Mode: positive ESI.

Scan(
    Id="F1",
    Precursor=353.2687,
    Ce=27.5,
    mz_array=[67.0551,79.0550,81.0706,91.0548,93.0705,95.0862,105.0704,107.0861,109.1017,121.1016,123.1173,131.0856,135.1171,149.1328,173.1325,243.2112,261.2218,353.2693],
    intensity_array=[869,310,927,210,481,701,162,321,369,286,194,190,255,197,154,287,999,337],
    annotation=["C5H7+","C6H7+","C6H9+","C7H7+","C7H9+","C7H11+","C8H9+","C8H11+","C8H13+","C9H13+","C9H15+","C10H11+","C10H15+","C11H17+","C13H17+","C18H27+","C18H29O+","precursor"]
)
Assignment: Tentatively the lipid MG 18:3 (C21H36O4, [M+H]+).

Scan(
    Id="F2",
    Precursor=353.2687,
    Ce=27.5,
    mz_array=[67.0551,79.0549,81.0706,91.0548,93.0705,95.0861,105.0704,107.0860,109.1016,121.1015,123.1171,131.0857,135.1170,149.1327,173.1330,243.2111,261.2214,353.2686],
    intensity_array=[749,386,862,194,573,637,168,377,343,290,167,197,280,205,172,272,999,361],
    annotation=["C5H7+","C6H7+","C6H9+","C7H7+","C7H9+","C7H11+","C8H9+","C8H11+","C8H13+","C9H13+","C9H15+","C10H11+","C10H15+","C11H17+","C13H17+","C18H27+","C18H29O+","precursor"]
)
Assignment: Tentatively the lipid MG 18:3 (C21H36O4, [M+H]+).

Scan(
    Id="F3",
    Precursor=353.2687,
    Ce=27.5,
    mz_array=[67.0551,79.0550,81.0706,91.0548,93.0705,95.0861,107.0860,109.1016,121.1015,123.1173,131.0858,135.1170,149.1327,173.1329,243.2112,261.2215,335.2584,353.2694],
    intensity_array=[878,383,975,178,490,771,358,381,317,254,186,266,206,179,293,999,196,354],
    annotation=["C5H7+","C6H7+","C6H9+","C7H7+","C7H9+","C7H11+","C8H11+","C8H13+","C9H13+","C9H15+","C10H11+","C10H15+","C11H17+","C13H17+","C18H27+","C18H29O+","C21H35O3+","precursor"]
)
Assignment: Tentatively the lipid MG 18:3 (C21H36O4, [M+H]+).

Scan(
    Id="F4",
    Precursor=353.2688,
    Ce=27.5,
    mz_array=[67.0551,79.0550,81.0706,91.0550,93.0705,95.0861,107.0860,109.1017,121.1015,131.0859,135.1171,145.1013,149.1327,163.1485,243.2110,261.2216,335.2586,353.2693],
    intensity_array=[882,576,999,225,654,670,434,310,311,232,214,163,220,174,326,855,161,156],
    annotation=["C5H7+","C6H7+","C6H9+","C7H7+","C7H9+","C7H11+","C8H11+","C8H13+","C9H13+","C10H11+","C10H15+","C11H13+","C11H17+","C12H19+","C18H27+","C18H29O+","C21H35O3+","precursor"]
)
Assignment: Tentatively the lipid MG 18:3 (C21H36O4, [M+H]+).

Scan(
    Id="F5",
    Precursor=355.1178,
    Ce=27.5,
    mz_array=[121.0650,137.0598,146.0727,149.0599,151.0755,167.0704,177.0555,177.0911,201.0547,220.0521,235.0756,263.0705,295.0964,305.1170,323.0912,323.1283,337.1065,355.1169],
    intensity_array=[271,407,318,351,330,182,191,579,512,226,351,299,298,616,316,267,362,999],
    annotation=["C8H9O+","C8H9O2+","C10H10O+•","C9H9O2+","C9H11O2+","C9H11O3+","C10H9O3+","C11H13O2+","C12H9O3+","C15H8O2+•","C16H11O2+","C17H11O3+","C18H15O4+","","C19H15O5+","","","precursor"]
)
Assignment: Composition C20H19O6+; not identified further.

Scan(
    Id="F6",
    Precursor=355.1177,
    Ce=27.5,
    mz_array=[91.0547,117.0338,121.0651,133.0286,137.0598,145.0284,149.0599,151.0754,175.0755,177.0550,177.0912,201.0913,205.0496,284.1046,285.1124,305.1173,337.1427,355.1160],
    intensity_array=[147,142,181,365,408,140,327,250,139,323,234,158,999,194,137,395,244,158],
    annotation=["C7H7+","C8H5O+","C8H9O+","C8H5O2+","C8H9O2+","C9H5O2+","C9H9O2+","C9H11O2+","C11H11O2+","C10H9O3+","C11H13O2+","C13H13O2+","C11H9O4+","C17H16O4+•","C17H17O4+","","","precursor"]
)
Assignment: [M+H]+ of C20H18O6; a weak lead is 1,6-bis(4-hydroxy-3-methoxyphenyl)hexa-1,5-diene-3,4-dione, COc1cc(C=CC(=O)C(=O)C=Cc2ccc(O)c(OC)c2)ccc1O or something close to it.
Structure candidates for C20H18O6 [M+H]+, most likely first: COc1cc(C=CC(=O)CC(=O)C=Cc2ccc(O)c(O)c2)ccc1O, p=0.30 | COc1cc(C=CC(=O)C(C=O)=Cc2ccc(O)c(OC)c2)ccc1O, p=0.09 | 1,6-bis(4-hydroxy-3-methoxyphenyl)hexa-1,5-diene-3,4-dione, COc1cc(C=CC(=O)C(=O)C=Cc2ccc(O)c(OC)c2)ccc1O, p=0.05 | COc1cc(C=C(C=O)Oc2ccc(C=CC=O)cc2OC)ccc1O, p=0.04 | other, p=0.52

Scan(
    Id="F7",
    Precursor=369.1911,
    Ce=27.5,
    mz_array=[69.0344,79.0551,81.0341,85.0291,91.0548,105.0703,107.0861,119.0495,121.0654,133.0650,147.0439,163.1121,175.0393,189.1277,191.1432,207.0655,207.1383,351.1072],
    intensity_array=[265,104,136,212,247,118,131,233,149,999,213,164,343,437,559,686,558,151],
    annotation=["C4H5O+","C6H7+","C5H5O+","C4H5O2+","C7H7+","C8H9+","C8H11+","C8H7O+","C8H9O+","C9H9O+","C9H7O2+","C11H15O+","C10H7O3+","C13H17O+","C13H19O+","C11H11O4+","C13H19O2+",""]
)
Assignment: Ion formula probably C19H29O7+.

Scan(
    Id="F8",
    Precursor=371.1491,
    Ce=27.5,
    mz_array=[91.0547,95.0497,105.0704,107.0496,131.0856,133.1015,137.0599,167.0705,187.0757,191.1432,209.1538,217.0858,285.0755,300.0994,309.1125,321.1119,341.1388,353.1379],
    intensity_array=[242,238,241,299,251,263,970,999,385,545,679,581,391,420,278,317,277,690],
    annotation=["C7H7+","C6H7O+","C8H9+","C7H7O+","C10H11+","C10H13+","C8H9O2+","C9H11O3+","C12H11O2+","C13H19O+","","C13H13O3+","C16H13O5+","C17H16O5+•","C19H17O4+","C20H17O4+","C20H21O5+",""]
)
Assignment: Likely Medioresil, COc1cc(C2OCC3C(c4cc(OC)c(O)c(OC)c4)OCC23)ccc1O or a close isomer (C21H24O7, [M+H-H2O]+).
Structure candidates for C21H24O7 [M+H-H2O]+, most likely first: Medioresil, COc1cc(C2OCC3C(c4cc(OC)c(O)c(OC)c4)OCC23)ccc1O, p=0.50 | other, p=0.50

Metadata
Organism listed for the study: Forsythia viridissima
Instrument: Q Exactive
Project: Reference metabolome of Forsythia viridissima, several tissues, redundant spectra removed
